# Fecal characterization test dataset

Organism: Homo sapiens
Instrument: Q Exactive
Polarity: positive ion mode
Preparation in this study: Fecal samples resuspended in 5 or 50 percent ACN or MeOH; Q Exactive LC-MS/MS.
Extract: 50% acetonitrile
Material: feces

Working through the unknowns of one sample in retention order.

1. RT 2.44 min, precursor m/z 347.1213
strong (>30%): 347.1222 [precursor] 120.0807 [C8H10N+]
medium (5-30%): 86.0965 [C5H12N+] 72.0811 [C4H10N+] 84.0808 [C5H10N+] 70.0654 [C4H8N+] 129.1021 [C6H13N2O+] 130.0866 [C6H12NO2+] 187.1443 130.0653 [C9H8N+]
weak (<5%): 147.1131 [C6H15N2O2+] 219.1501 [C13H19N2O+] 158.0934 [C9H13NNa+] 175.1194 165.1023 [C9H13N2O+] 136.0755 [C8H10NO+] 114.0550 [C5H8NO2+] 121.0842 74.0604 [C3H8NO+] 84.0442 [C4H6NO+] 155.1177 [C8H15N2O+] 329.1115 [C15H18N2NaO5+ (loss of H2O)]
Likely Quinoxalinedione + 2Methyl +, Cc1cc2[nH]c(=O)c(=O)n(CC(O)C(O)C(O)CO)c2cc1C (C15H20N2O6, [M+Na]+). Likely class: Diazanaphthalenes. This ion alone may not settle the call.

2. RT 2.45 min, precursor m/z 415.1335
strong (>30%): 86.0965 [C5H12N+] 415.1349 [precursor] 70.0654 [C4H8N+]
medium (5-30%): 72.0811 [C4H10N+] 110.0714 [C5H8N3+] 84.0809 [C5H10N+] 199.1804 215.1391 84.0443 [C4H6NO+] 175.1187 [C6H15N4O2+] 268.0794 120.0809 [C8H10N+]
weak (<5%): 130.0864 [C6H12NO2+] 87.0999 115.0870 [C5H11N2O+] 147.1127 [C6H15N2O2+] 129.1025 [C6H13N2O+] 116.0708 108.1161 169.1344 181.0479 86.0603
[M+Na]+ of C16H20N6O6; best candidate, uncertain: COC(=O)NC(C(=O)OC)C(O)Cc1c(C)nc2n(C)c3nc[nH]c3c(=O)n12. This ion alone may not settle the call.

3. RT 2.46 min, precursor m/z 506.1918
strong (>30%): 315.1335 [C17H19N2O4+] 269.1282 [C16H17N2O2+] 119.0730 [C8H9N+•]
medium (5-30%): 136.0758 [C8H10NO+] 254.1172 [C16H16NO2+] 70.0655 [C4H8N+] 298.1064 [C17H16NO4+] 252.1017 [C16H14NO2+] 461.1740 86.0965 [C5H12N+] 316.1385 478.2011 120.0809 [C8H10N+] 176.0704 [C10H10NO2+] 84.0807 [C5H10N+]
weak (<5%): 280.0962 [C17H14NO3+] 146.0604 [C9H8NO+] 263.1392 [C14H19N2O3+] 72.0810 [C4H10N+] 134.0600 433.1750 110.0708
Best ion formula, uncertain: C27H28N3O7+. Likely class: Carboxylic acids and derivatives.
Structure candidates for C27H27N3O7 [M+H]+, most likely first: NC1Cc2ccc(O)c(c2)Oc2ccc(cc2)CC(C(=O)O)NC(=O)C(Cc2ccc(O)cc2)NC1=O (in silico) 0.12; not listed 0.88
